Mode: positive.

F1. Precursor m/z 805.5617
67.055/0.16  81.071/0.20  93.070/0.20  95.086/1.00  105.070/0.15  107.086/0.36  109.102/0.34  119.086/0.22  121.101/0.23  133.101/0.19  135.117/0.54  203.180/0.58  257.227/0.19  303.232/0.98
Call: Fragments with one fitting formula: 135.117 C10H15+, 133.101 C10H13+, 121.101 C9H13+, 119.086 C9H11+, 109.102 C8H13+, 107.086 C8H11+, 105.070 C8H9+, 95.086 C7H11+, 93.070 C7H9+, 81.071 C6H9+. CE 27.5.

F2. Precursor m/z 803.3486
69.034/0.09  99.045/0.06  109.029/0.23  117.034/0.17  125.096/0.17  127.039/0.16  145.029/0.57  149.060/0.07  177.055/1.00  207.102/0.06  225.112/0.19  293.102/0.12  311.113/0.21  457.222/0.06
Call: Fragments with one fitting formula: 127.039 C6H7O3+, 125.096 C8H13O+, 109.029 C6H5O2+, 99.045 C5H7O2+. CE 27.5.

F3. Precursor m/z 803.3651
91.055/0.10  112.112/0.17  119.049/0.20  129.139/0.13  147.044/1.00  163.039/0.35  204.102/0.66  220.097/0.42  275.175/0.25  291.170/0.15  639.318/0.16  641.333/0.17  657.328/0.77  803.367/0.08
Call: Fragments with one fitting formula: 129.139 C7H17N2+, 112.112 C7H14N+, 91.055 C7H7+. CE 27.5.

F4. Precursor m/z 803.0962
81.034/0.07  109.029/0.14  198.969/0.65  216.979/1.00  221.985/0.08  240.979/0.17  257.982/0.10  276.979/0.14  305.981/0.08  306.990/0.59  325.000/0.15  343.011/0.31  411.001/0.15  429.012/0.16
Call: Fragments with one fitting formula: 109.029 C6H5O2+, 81.034 C5H5O+. CE 27.5.

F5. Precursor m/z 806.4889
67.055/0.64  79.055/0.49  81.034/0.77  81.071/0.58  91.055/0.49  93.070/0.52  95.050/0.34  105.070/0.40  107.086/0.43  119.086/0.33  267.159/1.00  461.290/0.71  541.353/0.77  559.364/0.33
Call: Fragments with one fitting formula: 119.086 C9H11+, 107.086 C8H11+, 105.070 C8H9+, 95.050 C6H7O+, 93.070 C7H9+, 91.055 C7H7+, 81.071 C6H9+, 81.034 C5H5O+, 79.055 C6H7+. CE 27.5.

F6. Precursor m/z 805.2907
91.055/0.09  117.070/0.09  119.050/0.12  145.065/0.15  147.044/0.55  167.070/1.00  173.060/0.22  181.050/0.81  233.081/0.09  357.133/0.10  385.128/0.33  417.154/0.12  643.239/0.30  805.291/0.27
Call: Ion C39H49O18+, likely [M+H]+ of C39H48O18; structure open. Confidence 0.82. CE 27.5.
Peaks: 805.291 precursor; 643.239 C33H39O13+; 417.154 C22H25O8+; 385.128 C21H21O7+; 357.133 C20H21O6+; 233.081 C13H13O4+; 181.050 C9H9O4+; 173.060 C11H9O2+; 167.070 C9H11O3+; 147.044 C9H7O2+; 145.065 C10H9O+; 119.050 C8H7O+; 117.070 C9H9+; 91.055 C7H7+

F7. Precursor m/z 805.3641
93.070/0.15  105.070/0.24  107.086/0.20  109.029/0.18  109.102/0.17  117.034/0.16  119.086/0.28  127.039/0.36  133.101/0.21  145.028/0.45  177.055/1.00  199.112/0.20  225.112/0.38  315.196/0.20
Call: Fragments with one fitting formula: 133.101 C10H13+, 127.039 C6H7O3+, 119.086 C9H11+, 109.102 C8H13+, 109.029 C6H5O2+, 107.086 C8H11+, 105.070 C8H9+, 93.070 C7H9+. CE 27.5.

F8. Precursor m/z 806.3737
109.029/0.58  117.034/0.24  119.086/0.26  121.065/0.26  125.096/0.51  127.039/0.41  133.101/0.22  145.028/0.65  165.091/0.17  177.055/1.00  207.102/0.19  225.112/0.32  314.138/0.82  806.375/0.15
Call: Fragments with one fitting formula: 133.101 C10H13+, 127.039 C6H7O3+, 125.096 C8H13O+, 121.065 C8H9O+, 119.086 C9H11+, 109.029 C6H5O2+. CE 27.5.

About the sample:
Source given for the study: Solidago canadensis
MS platform: Q Exactive
Project: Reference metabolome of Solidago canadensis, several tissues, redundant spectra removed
